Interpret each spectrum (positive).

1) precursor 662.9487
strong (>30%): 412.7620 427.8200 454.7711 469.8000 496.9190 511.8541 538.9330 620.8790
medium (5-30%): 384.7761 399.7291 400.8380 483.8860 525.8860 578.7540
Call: Likely inorganic or metal-containing ion. tR 50.7 min.

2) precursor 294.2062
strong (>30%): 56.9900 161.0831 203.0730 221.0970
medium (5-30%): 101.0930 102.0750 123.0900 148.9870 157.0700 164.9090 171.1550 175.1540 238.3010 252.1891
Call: Best ion formula, uncertain: C17H28NO3+. Much of the strong signal is not assigned to this ion. tR 50.7 min.

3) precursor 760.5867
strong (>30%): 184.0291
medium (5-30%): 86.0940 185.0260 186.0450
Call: Best ion formula, uncertain: C42H83NO8P+. A better scan would help confirm this. tR 50.7 min.

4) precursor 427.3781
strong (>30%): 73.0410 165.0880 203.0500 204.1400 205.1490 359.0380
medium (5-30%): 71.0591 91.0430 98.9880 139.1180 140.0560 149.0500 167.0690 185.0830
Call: The ion is C26H51O4+. A better scan would help confirm this. Much of the strong signal is not assigned to this ion. tR 50.7 min.

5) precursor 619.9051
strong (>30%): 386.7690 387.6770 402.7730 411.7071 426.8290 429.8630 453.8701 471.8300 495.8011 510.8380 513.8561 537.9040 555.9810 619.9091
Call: Likely inorganic or metal-containing ion. tR 50.7 min.

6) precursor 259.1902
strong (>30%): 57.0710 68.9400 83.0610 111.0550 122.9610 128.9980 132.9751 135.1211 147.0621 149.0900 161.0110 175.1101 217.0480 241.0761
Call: No confident formula. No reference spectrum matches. tR 50.7 min.

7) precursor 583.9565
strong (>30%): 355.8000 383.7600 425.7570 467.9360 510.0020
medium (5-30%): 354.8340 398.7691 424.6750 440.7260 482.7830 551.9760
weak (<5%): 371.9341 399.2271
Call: Likely inorganic or metal-containing ion. tR 50.7 min.

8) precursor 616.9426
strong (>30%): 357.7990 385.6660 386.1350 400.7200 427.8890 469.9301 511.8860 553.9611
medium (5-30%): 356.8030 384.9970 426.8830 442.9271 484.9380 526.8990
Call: Likely inorganic or metal-containing ion. tR 50.7 min.

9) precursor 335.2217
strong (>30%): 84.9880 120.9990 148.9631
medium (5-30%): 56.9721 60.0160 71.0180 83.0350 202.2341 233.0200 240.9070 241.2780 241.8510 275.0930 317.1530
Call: Best ion formula, uncertain: C20H31O4+. tR 50.7 min.

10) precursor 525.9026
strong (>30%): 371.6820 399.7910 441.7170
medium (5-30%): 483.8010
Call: Likely inorganic or metal-containing ion. tR 50.7 min.

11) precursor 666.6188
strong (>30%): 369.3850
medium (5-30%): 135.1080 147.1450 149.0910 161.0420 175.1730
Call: The ion is C45H80NO2+. A better scan would help confirm this. Much of the strong signal is not assigned to this ion. tR 50.7 min.

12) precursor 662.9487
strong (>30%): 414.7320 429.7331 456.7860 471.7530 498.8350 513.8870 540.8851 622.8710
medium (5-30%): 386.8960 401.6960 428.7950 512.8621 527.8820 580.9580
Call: Likely inorganic or metal-containing ion. tR 50.7 min.

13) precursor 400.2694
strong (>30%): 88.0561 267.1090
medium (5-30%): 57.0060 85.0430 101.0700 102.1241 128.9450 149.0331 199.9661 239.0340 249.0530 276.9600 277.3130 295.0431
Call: Best ion formula, uncertain: C21H38NO6+. A better scan would help confirm this. Much of the strong signal is not assigned to this ion. tR 50.7 min.

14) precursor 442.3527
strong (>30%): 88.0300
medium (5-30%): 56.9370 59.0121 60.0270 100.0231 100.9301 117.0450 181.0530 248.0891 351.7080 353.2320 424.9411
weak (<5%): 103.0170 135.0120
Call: Best ion formula, uncertain: C25H48NO5+. tR 50.7 min.
Fragment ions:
59.0121 C2H3O2+
88.0300 C7H4+•

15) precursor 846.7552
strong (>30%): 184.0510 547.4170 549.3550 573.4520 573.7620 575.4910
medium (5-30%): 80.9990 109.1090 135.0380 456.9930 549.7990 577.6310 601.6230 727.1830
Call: Best ion formula, uncertain: C53H100NO6+. Much of the strong signal is not assigned to this ion. tR 50.7 min.

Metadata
Organism or sample type: Homo sapiens
Acquired on: Orbitrap Eclipse
Preparation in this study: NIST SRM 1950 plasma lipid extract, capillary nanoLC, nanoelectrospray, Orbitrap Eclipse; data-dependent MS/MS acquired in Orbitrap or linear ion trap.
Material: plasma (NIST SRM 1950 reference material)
Method: MS/MS in quadrupole linear ion trap
Title: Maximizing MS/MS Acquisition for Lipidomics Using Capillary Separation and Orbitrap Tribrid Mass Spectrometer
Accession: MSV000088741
